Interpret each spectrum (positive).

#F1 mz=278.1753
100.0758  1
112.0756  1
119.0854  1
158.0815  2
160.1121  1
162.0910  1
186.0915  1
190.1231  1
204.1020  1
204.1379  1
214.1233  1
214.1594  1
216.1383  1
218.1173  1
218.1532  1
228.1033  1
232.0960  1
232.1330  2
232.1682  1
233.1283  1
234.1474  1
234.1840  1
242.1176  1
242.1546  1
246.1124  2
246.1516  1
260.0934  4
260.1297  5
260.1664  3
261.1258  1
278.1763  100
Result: Best ion formula, uncertain: C16H24NO3+. Retention 43 s.

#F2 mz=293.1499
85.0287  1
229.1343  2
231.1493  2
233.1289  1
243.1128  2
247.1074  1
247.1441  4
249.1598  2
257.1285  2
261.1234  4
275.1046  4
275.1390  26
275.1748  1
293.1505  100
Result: [M+H]+ of C15H20N2O4; best candidate, uncertain: Epiderstatin, CC1CC(C)C(O)=NC1=CC(=O)CC1CC(=O)N=C(O)C1. Estimated probability 0.53. Retention 43 s.
Ranked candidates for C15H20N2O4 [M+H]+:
Epiderstatin, CC1CC(C)C(O)=NC1=CC(=O)CC1CC(=O)N=C(O)C1, p=0.53
CC1(C)CC(=N)C(=C(O)CC2CC(=O)NC(=O)C2)C(=O)C1, p=0.03
not listed, p=0.44
Annotated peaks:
293.1505 precursor
275.1390 C15H19N2O3+ loss of H2O
261.1234 C14H17N2O3+ loss of CH4O
257.1285 C15H17N2O2+ loss of 2 H2O
249.1598 C14H21N2O2+ loss of CO2
247.1441 C14H19N2O2+ loss of CH2O2
247.1074 C13H15N2O3+ loss of C2H6O
243.1128 C14H15N2O2+ loss of CH6O2
233.1289 C13H17N2O2+ loss of C2H4O2
231.1493 C14H19N2O+ loss of CH2O3
229.1343 C14H17N2O+ loss of CH2O2 + H2O
85.0287 C4H5O2+

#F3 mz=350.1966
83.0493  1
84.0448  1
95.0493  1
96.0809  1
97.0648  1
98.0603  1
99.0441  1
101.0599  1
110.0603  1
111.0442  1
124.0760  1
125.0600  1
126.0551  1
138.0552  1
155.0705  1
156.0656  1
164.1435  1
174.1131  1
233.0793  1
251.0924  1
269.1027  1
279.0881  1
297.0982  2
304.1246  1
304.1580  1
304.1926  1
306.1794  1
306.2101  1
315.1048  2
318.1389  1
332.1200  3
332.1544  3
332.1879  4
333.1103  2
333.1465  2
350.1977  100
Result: Best ion formula, uncertain: C19H28NO5+. This scan alone may not settle the call. Retention 43 s.

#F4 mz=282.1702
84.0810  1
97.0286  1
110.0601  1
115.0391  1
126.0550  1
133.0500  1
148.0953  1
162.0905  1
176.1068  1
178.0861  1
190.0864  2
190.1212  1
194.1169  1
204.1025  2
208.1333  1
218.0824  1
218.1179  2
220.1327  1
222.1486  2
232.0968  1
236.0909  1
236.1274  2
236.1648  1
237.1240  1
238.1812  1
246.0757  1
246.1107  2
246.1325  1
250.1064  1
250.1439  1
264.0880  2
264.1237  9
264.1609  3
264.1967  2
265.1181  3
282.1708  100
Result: Composition C15H24NO4+; not identified further. This scan alone may not settle the call. Retention 43 s.

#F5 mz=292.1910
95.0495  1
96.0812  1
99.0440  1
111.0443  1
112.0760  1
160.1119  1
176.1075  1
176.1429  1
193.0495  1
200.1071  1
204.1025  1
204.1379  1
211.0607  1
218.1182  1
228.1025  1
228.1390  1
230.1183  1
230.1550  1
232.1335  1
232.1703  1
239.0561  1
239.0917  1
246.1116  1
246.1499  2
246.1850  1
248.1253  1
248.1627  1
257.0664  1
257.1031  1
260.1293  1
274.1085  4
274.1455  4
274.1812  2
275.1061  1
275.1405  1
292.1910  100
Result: Best ion formula, uncertain: C17H26NO3+. This scan alone may not settle the call. Retention 44 s.

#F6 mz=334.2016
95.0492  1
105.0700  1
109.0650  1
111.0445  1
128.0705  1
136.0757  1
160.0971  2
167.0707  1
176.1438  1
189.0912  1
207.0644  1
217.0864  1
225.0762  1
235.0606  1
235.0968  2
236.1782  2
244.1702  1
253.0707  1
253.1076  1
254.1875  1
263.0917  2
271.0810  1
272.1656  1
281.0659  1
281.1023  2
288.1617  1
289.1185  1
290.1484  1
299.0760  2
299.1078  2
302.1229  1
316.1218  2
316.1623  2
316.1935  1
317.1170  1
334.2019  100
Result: Best ion formula, uncertain: C19H28NO4+. This scan alone may not settle the call. Retention 45 s.

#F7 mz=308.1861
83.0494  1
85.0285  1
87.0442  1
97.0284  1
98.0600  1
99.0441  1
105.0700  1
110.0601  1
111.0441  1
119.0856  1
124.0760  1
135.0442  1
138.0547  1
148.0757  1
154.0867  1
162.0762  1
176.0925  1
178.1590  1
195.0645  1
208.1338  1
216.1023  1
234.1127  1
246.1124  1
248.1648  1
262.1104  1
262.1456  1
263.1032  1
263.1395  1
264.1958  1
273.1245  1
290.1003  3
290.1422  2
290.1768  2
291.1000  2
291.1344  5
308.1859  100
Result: Composition C17H26NO4+; not identified further. This scan alone may not settle the call. Estimated probability 0.94. Retention 46 s.
Annotated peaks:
308.1859 precursor
264.1958 C16H26NO2+ loss of CO2
248.1648 C15H22NO2+ loss of C2H4O2
246.1124 C14H16NO3+ loss of C3H10O
234.1127 C13H16NO3+ loss of C4H10O
208.1338 C12H18NO2+
195.0645 C10H11O4+
178.1590 C12H20N+
176.0925 C7H14NO4+
162.0762 C6H12NO4+
154.0867 C8H12NO2+
148.0757 C9H10NO+
138.0547 C7H8NO2+
135.0442 C8H7O2+
124.0760 C7H10NO+
119.0856 C9H11+
111.0441 C6H7O2+
110.0601 C6H8NO+
105.0700 C8H9+
99.0441 C5H7O2+
98.0600 C5H8NO+
97.0284 C5H5O2+
87.0442 C4H7O2+
85.0285 C4H5O2+
83.0494 C5H7O+

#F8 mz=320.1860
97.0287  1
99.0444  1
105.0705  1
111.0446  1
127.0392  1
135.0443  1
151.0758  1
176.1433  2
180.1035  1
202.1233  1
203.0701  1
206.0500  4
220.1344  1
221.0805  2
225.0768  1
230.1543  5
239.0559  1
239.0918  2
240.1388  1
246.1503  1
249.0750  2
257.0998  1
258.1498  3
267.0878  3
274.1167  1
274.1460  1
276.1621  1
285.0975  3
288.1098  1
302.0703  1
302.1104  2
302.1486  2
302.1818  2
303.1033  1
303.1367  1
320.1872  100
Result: Best ion formula, uncertain: C18H26NO4+. This scan alone may not settle the call. Retention 46 s.

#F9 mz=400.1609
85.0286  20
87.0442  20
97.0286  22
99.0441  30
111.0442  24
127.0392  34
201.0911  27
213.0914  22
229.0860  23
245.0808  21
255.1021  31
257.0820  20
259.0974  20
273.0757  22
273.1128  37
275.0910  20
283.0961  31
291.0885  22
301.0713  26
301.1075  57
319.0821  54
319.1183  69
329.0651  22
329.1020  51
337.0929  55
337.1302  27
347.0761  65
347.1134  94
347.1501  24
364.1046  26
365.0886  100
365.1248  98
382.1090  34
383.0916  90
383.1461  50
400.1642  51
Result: C18H26NO9+; most likely C18H22O9 as [M+NH4]+. No structure assigned. Estimated probability 0.94. Retention 47 s.
Annotated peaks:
400.1642 precursor
347.1134 C18H19O7+ loss of 2 H2O + NH3
337.0929 C16H17O8+ loss of C2H9NO
329.1020 C18H17O6+ loss of H9NO3
319.1183 C17H19O6+ loss of CH7NO3
319.0821 C16H15O7+ loss of C2H11NO2
301.1075 C17H17O5+ loss of CH9NO4
301.0713 C16H13O6+ loss of C2H13NO3
283.0961 C17H15O4+
275.0910 C15H15O5+
273.1128 C16H17O4+
273.0757 C15H13O5+
259.0974 C15H15O4+
257.0820 C15H13O4+
255.1021 C16H15O3+
213.0914 C14H13O2+
201.0911 C13H13O2+
127.0392 C6H7O3+
111.0442 C6H7O2+
99.0441 C5H7O2+
97.0286 C5H5O2+
87.0442 C4H7O2+
85.0286 C4H5O2+

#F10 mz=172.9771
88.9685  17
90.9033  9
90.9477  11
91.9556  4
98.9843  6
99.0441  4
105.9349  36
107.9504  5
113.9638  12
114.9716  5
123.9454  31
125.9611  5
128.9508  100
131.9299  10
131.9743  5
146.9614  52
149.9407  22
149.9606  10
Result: Reads as inorganic or metal-containing ion. Estimated probability 0.80. Retention 50 s.

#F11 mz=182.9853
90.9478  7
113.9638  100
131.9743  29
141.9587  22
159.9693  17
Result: Reads as inorganic or metal-containing ion. Estimated probability 0.80. Retention 50 s.

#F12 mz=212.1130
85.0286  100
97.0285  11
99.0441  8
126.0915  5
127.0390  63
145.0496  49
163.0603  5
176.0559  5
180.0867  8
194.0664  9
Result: [M+NH4]+ of C7H14O6; a weak lead is Methyl beta-galactoside, COC1OC(CO)C(O)C(O)C1O or something close to it. Likely class: Organooxygen compounds. Estimated probability 0.50. Retention 53 s.
Ranked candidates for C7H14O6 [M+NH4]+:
Methyl beta-galactoside, COC1OC(CO)C(O)C(O)C1O, p=0.50
1-(5-hydroxy-4-methoxy-1,3-dioxan-2-yl)ethane-1,2-diol, COC1OC(C(O)CO)OCC1O, p=0.11
not listed, p=0.39
Annotated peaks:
180.0867 C6H14NO5+ loss of CH4O
163.0603 C6H11O5+ loss of CH7NO
145.0496 C6H9O4+ loss of CH9NO2
127.0390 C6H7O3+ loss of CH11NO3
99.0441 C5H7O2+
97.0285 C5H5O2+
85.0286 C4H5O2+

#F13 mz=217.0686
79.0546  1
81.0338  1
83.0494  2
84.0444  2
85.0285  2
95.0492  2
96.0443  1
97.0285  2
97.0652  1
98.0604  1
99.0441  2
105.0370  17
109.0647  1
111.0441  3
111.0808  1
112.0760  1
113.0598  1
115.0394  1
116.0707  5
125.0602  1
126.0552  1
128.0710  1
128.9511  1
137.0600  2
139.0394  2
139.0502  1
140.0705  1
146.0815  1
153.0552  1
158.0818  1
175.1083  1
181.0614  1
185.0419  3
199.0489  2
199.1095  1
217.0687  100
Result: Best ion formula, uncertain: C7H14NaO6+. Retention 54 s.

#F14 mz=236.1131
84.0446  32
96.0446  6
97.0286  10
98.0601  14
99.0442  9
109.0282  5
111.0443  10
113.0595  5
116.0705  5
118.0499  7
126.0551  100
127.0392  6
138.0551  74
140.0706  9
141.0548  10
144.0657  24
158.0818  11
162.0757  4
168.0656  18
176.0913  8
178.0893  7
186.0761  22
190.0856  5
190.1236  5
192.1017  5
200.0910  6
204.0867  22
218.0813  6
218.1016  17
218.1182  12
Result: [M+H]+ of C9H17NO6; probably Methyl 2-acetamido-2-deoxy-glucopyranoside, COC1OC(CO)C(O)C(O)C1NC(C)=O or a near isomer. Likely class: Organooxygen compounds. Estimated probability 0.76. Retention 56 s.
Annotated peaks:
218.1016 C9H16NO5+ loss of H2O
204.0867 C8H14NO5+ loss of CH4O
200.0910 C9H14NO4+ loss of 2 H2O
186.0761 C8H12NO4+ loss of CH6O2
176.0913 C7H14NO4+ loss of C2H4O2
168.0656 C8H10NO3+ loss of CH8O3
162.0757 C6H12NO4+ loss of C3H6O2
158.0818 C7H12NO3+ loss of C2H6O3
144.0657 C6H10NO3+ loss of C3H8O3
141.0548 C7H9O3+ loss of C2H9NO3
140.0706 C7H10NO2+ loss of C2H8O4
138.0551 C7H8NO2+ loss of C2H10O4
127.0392 C6H7O3+
126.0551 C6H8NO2+
118.0499 C4H8NO3+
116.0705 C5H10NO2+
113.0595 C6H9O2+
111.0443 C6H7O2+
109.0282 C6H5O2+
99.0442 C5H7O2+
98.0601 C5H8NO+
97.0286 C5H5O2+
96.0446 C5H6NO+
84.0446 C4H6NO+

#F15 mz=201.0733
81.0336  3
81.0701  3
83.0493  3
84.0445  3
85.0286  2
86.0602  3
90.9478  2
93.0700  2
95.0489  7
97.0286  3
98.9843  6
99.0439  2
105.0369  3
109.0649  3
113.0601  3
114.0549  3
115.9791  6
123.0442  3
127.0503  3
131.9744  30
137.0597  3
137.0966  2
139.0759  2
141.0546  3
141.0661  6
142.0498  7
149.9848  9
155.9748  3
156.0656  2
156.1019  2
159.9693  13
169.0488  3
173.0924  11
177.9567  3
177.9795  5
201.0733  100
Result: Best ion formula, uncertain: C7H14NaO5+. Retention 56 s.

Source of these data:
Source given for the study: environmental samples
Acquired on: Q Exactive
Study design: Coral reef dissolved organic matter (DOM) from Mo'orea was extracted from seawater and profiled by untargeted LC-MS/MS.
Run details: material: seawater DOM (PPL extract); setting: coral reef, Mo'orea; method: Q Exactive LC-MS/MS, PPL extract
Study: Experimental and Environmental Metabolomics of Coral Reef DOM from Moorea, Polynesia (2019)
